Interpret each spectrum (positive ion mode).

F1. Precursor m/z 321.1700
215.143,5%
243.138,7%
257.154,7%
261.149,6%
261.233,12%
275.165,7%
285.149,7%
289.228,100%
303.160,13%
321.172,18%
Likely formula C18H24O5 ([M+H]+, ion C18H25O5+). tR 7.5 min.

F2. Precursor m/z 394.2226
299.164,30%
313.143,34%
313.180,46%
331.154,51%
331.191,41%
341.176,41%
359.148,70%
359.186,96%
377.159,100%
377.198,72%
Likely formula C21H28O6 ([M+NH4]+, ion C21H32NO6+). tR 7.1 min.
Peaks:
- 359.186 C21H27O5+ (H2O + NH3 lost)
- 341.176 C21H25O4+ (2 H2O + NH3 lost)
- 331.191 C20H27O4+ (CH5NO2 lost)
- 331.154 C19H23O5+ (C2H9NO lost)
- 313.180 C20H25O3+ (CH7NO3 lost)
- 313.143 C19H21O4+ (C2H11NO2 lost)
- 299.164 C19H23O3+ (C2H9NO3 lost)

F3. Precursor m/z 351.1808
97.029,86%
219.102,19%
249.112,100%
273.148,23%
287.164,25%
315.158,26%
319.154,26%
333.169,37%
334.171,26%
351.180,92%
Likely formula C19H26O6 ([M+H]+, ion C19H27O6+). tR 7.3 min.
Peaks:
- 351.180 precursor
- 319.154 C18H23O5+ (CH4O lost)
- 287.164 C18H23O3+ (CH2O2 + H2O lost)
- 273.148 C17H21O3+ (C2H6O3 lost)
- 249.112 C14H17O4+
- 219.102 C13H15O3+
- 97.029 C5H5O2+

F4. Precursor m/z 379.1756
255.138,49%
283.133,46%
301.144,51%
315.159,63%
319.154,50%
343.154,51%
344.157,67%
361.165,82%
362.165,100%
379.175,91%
Likely formula C20H26O7 ([M+H]+, ion C20H27O7+). tR 7.0 min.
Peaks:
- 379.175 precursor
- 361.165 C20H25O6+ (H2O lost)
- 343.154 C20H23O5+ (2 H2O lost)
- 319.154 C18H23O5+ (C2H4O2 lost)
- 315.159 C19H23O4+ (CH2O2 + H2O lost)
- 301.144 C18H21O4+ (C2H6O3 lost)
- 283.133 C18H19O3+ (C2H8O4 lost)
- 255.138 C17H19O2+

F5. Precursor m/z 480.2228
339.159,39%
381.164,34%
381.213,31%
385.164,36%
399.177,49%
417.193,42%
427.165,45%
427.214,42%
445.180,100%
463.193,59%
Likely formula C24H30O9 ([M+NH4]+, ion C24H34NO9+). tR 6.7 min.
Peaks:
- 385.164 C22H25O6+ (C2H9NO3 lost)
- 339.159 C21H23O4+

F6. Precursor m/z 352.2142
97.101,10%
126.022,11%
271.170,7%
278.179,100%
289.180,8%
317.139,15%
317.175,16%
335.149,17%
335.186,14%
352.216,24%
By mass alone: 97.101 C7H13+. tR 7.8 min.

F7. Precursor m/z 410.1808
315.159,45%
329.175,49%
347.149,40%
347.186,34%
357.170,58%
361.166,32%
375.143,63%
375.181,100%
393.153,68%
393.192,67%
Likely formula C20H24O8 ([M+NH4]+, ion C20H28NO8+). tR 6.7 min.
Peaks:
- 347.149 C19H23O6+ (CH5NO2 lost)
- 315.159 C19H23O4+ (CH5NO4 lost)

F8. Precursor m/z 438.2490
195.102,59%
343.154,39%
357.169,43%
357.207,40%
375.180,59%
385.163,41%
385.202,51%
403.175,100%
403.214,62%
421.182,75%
Ion formula C23H36NO7+; adduct and structure open. tR 7.5 min.
Peaks:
- 385.202 C23H29O5+ (2 H2O + NH3 lost)
- 375.180 C21H27O6+ (C2H9NO lost)
- 357.207 C22H29O4+ (CH7NO3 lost)
- 357.169 C21H25O5+ (C2H11NO2 lost)
- 343.154 C20H23O5+ (C3H13NO2 lost)
- 195.102 C11H15O3+

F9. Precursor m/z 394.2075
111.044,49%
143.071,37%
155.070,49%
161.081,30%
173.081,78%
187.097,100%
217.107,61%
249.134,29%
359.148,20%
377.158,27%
Likely formula C17H28O9 ([M+NH4]+, ion C17H32NO9+). This scan alone may not settle the call. tR 6.8 min.
Peaks:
- 249.134 C11H21O6+
- 217.107 C10H17O5+
- 187.097 C9H15O4+
- 173.081 C8H13O4+
- 161.081 C7H13O4+
- 155.070 C8H11O3+
- 143.071 C7H11O3+
- 111.044 C6H7O2+

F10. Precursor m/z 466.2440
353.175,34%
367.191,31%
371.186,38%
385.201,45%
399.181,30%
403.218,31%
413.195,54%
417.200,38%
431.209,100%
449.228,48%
Likely formula C24H32O8 ([M+NH4]+, ion C24H36NO8+). tR 7.5 min.
Peaks:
- 399.181 C23H27O6+ (CH9NO2 lost)
- 385.201 C23H29O5+ (CH7NO3 lost)
- 371.186 C22H27O5+ (C2H9NO3 lost)
- 367.191 C23H27O4+ (CH9NO4 lost)
- 353.175 C22H25O4+

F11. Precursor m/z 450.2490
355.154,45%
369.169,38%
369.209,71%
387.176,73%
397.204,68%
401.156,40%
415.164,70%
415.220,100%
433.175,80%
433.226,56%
Ion formula C24H36NO7+; adduct and structure open. This scan alone may not settle the call. tR 7.7 min.
Peaks:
- 355.154 C21H23O5+ (C3H13NO2 lost)

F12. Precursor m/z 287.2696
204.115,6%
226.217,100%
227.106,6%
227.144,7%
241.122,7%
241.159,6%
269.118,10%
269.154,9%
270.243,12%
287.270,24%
Ion formula probably C16H35N2O2+. The call may need more than this one scan. tR 7.8 min.
Candidates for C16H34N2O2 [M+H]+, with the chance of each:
- N-[2-(2-hydroxyethylamino)ethyl]dodecanamide, CCCCCCCCCCCC(=O)NCCNCCO, p=0.25
- none of these, p=0.75
Peaks:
- 287.270 precursor
- 270.243 C16H32NO2+ (NH3 lost)
- 226.217 C14H28NO+ (C2H7NO lost)

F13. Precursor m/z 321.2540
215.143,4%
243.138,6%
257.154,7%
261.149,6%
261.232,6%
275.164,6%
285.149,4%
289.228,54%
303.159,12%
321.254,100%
Ion formula probably C19H33N2O2+. tR 7.5 min.
Peaks:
- 321.254 precursor
- 289.228 C18H29N2O+ (CH4O lost)
- 261.232 C17H29N2+ (C2H4O2 lost)

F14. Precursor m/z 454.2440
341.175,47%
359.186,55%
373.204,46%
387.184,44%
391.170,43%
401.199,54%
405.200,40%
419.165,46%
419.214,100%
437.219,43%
Ion formula C23H36NO8+; adduct and structure open. tR 7.6 min.
Peaks:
- 359.186 C21H27O5+ (C2H9NO3 lost)
- 341.175 C21H25O4+

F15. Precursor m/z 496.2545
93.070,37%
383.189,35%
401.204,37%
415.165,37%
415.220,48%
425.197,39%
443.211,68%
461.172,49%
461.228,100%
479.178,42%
Ion formula C25H38NO9+; adduct and structure open. tR 7.0 min.
Peaks:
- 425.197 C25H29O6+ (H9NO3 lost)
- 415.220 C20H33NO8+•
- 93.070 C7H9+

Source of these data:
Source given for the study: Ocean Environmental Samples
Instrument: Q Exactive
Method: Q Exactive
Project: 220420 EcoHABMBARI0421 EnvMetabOrbi
Keywords: Ocean
